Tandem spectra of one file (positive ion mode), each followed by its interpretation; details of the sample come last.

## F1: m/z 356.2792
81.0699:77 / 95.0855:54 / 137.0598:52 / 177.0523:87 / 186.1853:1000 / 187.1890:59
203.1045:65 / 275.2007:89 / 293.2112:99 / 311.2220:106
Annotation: Best ion formula, uncertain: C20H38NO4+. Confidence 0.84. It comes off at 290 s.
Peak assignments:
- 81.0699 = C6H9+
- 95.0855 = C7H11+
- 137.0598 = C8H9O2+
- 186.1853 = C11H24NO+
- 275.2007 = C18H27O2+
- 293.2112 = C18H29O3+
- 311.2220 = C18H31O4+

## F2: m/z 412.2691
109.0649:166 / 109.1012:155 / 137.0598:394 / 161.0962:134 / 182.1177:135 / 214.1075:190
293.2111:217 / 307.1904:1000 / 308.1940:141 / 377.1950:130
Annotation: Best ion formula, uncertain: C22H38NO6+. A better scan would help confirm this. Confidence 0.84. It comes off at 297 s.
Peak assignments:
- 109.0649 = C7H9O+
- 109.1012 = C8H13+
- 137.0598 = C8H9O2+
- 161.0962 = C11H13O+
- 182.1177 = C10H16NO2+
- 214.1075 = C10H16NO4+
- 293.2111 = C18H29O3+
- 307.1904 = C18H27O4+

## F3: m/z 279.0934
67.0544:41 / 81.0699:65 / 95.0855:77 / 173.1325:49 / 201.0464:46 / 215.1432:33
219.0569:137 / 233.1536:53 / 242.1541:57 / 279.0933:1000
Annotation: The ion is C18H16OP+. It comes off at 298 s.

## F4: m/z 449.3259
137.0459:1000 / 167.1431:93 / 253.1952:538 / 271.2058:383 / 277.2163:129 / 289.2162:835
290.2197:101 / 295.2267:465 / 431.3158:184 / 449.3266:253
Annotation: Best ion formula, uncertain: C27H45O5+. Confidence 0.77. It comes off at 291 s.
Peak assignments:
- 167.1431 = C11H19O+
- 271.2058 = C19H27O+
- 277.2163 = C18H29O2+
- 289.2162 = C19H29O2+
- 295.2267 = C18H31O3+
- 431.3158 = C27H43O4+
- 449.3266 = C27H45O5+ (precursor)
Chance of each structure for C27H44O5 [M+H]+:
- 9% CC1C2C(CC3C4CCC5CC(O)CC(O)C5(C)C4CCC32C)OC12CCC(C)(O)CO2
- 7% Paniculogenin, CC1COC2(OC3CC4C5CC(O)C6CC(O)CCC6(C)C5CCC4(C)C3C2C)C(O)C1
- 4% Asperagenin, CC1C2C(CC3C4CC(O)C5CC(O)CCC5(C)C4CCC32C)OC12CCC(C)(O)CO2
- 80% not listed

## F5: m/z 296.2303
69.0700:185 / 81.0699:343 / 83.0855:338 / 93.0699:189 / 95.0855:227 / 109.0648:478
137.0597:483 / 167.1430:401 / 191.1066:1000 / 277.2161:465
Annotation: Likely formula C18H30O3 ([M+H]+, ion C18H31O3+). What was isolated is the M+1 isotope of that ion. Confidence 0.73. It comes off at 293 s.

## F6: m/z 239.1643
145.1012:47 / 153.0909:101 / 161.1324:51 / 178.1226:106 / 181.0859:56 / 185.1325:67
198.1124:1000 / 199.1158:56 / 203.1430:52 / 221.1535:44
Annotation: Best ion formula, uncertain: C14H23O3+. Some main peaks are unassigned, so the spectrum may be mixed. It comes off at 296 s.

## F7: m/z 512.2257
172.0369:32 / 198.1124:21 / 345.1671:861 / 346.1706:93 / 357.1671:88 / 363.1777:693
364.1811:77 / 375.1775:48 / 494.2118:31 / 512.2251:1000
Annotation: Best ion formula, uncertain: C26H35NNaO8+. Another ion of the same compound would help confirm this. Confidence 0.76. It comes off at 291 s.
Peak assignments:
- 345.1671 = C18H26NaO5+
- 357.1671 = C19H26NaO5+
- 363.1777 = C18H28NaO6+
- 375.1775 = C19H28NaO6+
- 512.2251 = C26H35NNaO8+ (precursor)

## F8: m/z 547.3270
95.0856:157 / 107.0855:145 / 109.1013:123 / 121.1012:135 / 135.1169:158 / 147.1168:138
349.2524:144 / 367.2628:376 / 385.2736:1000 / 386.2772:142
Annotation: Likely formula C31H46O8 ([M+H]+, ion C31H47O8+). Confidence 0.85. It comes off at 294 s.
Peak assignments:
- 95.0856 = C7H11+
- 107.0855 = C8H11+
- 109.1013 = C8H13+
- 135.1169 = C10H15+
- 147.1168 = C11H15+
- 349.2524 = C25H33O+
- 367.2628 = C25H35O2+
- 385.2736 = C25H37O3+

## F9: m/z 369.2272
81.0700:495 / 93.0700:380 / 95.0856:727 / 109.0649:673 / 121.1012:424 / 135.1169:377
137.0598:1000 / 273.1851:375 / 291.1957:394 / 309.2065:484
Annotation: Likely formula C20H32O6 ([M+H]+, ion C20H33O6+). Confidence 0.75. It comes off at 294 s.
Peak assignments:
- 81.0700 = C6H9+
- 93.0700 = C7H9+
- 95.0856 = C7H11+
- 109.0649 = C7H9O+
- 135.1169 = C10H15+
- 137.0598 = C8H9O2+
- 273.1851 = C18H25O2+
- 291.1957 = C18H27O3+
- 309.2065 = C18H29O4+

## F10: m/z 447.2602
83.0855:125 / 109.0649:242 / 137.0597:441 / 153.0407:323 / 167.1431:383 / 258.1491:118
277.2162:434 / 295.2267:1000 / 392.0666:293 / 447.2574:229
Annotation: Best ion formula, uncertain: C23H35N4O5+. Another ion of the same compound would help confirm this. Confidence 0.56. It comes off at 294 s.
Peak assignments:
- 83.0855 = C6H11+
- 109.0649 = C7H9O+
- 137.0597 = C8H9O2+
- 153.0407 = C5H5N4O2+
- 167.1431 = C11H19O+
- 258.1491 = C16H20NO2+
- 277.2162 = C18H29O2+
- 295.2267 = C18H31O3+
- 447.2574 = C23H35N4O5+ (precursor)

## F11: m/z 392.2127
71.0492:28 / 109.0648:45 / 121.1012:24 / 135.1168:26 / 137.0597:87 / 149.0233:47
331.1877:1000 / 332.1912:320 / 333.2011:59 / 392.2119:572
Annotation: Likely formula C20H32O6 ([M+Na]+, ion C20H32NaO6+). What was isolated is the M+1 isotope of that ion. Confidence 0.74. It comes off at 296 s.

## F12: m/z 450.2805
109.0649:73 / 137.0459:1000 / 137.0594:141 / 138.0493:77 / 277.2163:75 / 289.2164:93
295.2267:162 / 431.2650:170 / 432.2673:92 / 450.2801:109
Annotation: Fragments with one fitting formula: 137.0459 C5H5N4O+, 109.0649 C7H9O+. No confident formula. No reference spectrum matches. It comes off at 294 s.

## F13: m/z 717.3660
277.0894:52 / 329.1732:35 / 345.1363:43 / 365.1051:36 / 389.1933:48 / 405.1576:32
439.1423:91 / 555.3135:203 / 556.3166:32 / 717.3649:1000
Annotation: Best ion formula, uncertain: C33H58NaO15+. Confidence 0.57. It comes off at 295 s.
Peak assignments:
- 277.0894 = C9H18NaO8+
- 329.1732 = C18H26NaO4+
- 365.1051 = C12H22NaO11+
- 389.1933 = C20H30NaO6+
- 439.1423 = C15H28NaO13+
- 555.3135 = C27H48NaO10+
- 717.3649 = C33H58NaO15+ (precursor)

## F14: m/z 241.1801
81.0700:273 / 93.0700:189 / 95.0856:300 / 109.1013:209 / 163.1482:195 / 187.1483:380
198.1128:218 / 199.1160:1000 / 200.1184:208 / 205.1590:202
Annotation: The ion is C14H25O3+. Confidence 0.96. It comes off at 293 s.
Peak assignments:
- 81.0700 = C6H9+
- 93.0700 = C7H9+
- 95.0856 = C7H11+
- 109.1013 = C8H13+
- 163.1482 = C12H19+
- 187.1483 = C14H19+
- 205.1590 = C14H21O+

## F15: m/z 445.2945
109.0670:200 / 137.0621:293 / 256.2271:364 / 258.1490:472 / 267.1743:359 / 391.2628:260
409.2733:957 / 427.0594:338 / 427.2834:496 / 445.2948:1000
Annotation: The ion is C27H41O5+. It comes off at 297 s.

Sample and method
Organism or sample type: Alternaria
MS platform: Q Exactive
This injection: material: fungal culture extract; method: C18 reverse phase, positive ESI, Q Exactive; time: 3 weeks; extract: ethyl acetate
Study: Chemical and Genetic Fungal Diversity
Keywords: LCMS, ALTERNARIA
